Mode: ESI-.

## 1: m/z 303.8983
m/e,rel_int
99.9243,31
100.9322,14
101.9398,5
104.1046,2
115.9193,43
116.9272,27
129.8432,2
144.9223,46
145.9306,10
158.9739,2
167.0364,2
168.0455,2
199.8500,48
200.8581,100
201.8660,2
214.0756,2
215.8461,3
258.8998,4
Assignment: Likely inorganic or metal-containing ion. Elutes at 180 s. CE 21.5.

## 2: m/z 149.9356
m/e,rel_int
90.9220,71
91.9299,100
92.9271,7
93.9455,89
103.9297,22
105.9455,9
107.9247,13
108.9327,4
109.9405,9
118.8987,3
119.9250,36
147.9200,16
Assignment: Likely inorganic or metal-containing ion. Elutes at 181 s. CE 21.5.

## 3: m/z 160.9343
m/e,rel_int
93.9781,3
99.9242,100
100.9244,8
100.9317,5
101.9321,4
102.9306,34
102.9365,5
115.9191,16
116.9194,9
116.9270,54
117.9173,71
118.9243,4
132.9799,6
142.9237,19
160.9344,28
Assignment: Likely inorganic or metal-containing ion. The spectrum may be mixed. Elutes at 181 s. CE 21.5.

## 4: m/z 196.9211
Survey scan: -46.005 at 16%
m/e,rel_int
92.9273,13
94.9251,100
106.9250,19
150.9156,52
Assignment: Likely inorganic or metal-containing ion. This scan alone may not settle the call. Elutes at 182 s. CE 21.5.

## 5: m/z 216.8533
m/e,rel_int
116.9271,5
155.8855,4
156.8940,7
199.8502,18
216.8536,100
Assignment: Likely inorganic or metal-containing ion. Elutes at 181 s. CE 21.5.

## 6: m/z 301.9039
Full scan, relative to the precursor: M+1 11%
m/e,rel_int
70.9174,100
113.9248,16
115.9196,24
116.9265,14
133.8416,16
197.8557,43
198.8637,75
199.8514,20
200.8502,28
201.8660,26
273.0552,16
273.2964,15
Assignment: Likely inorganic or metal-containing ion. Elutes at 180 s. CE 21.5.

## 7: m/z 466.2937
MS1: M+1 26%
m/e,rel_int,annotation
109.1478,3,
195.9745,4,
196.0375,13,C5H11NO5P-
269.2484,94,C17H33O2-
466.2936,100,C22H45NO7P- (precursor)
Assignment: Tentatively the lipid LPE 17:0 (C22H46NO7P, [M-H]-). Elutes at 179 s. CE 21.5.

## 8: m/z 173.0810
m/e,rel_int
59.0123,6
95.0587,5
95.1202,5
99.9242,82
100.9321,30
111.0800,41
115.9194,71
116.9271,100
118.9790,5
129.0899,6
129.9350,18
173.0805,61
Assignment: Likely inorganic or metal-containing ion. Elutes at 181 s. CE 21.5.

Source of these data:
Source: Solanum lycopersicum
Mass spectrometer: Thermo Q Exactive Plus Orbitrap
Preparation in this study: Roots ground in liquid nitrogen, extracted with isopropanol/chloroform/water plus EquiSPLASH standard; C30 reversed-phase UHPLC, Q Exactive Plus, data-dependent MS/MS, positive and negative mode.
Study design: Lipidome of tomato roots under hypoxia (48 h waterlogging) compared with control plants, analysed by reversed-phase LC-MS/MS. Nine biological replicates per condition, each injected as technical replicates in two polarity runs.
Method: C30 reversed phase, negative mode
Extract: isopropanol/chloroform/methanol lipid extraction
Material: roots
Strain: Moneymaker
Treatment: hypoxia (48 h waterlogging)
Data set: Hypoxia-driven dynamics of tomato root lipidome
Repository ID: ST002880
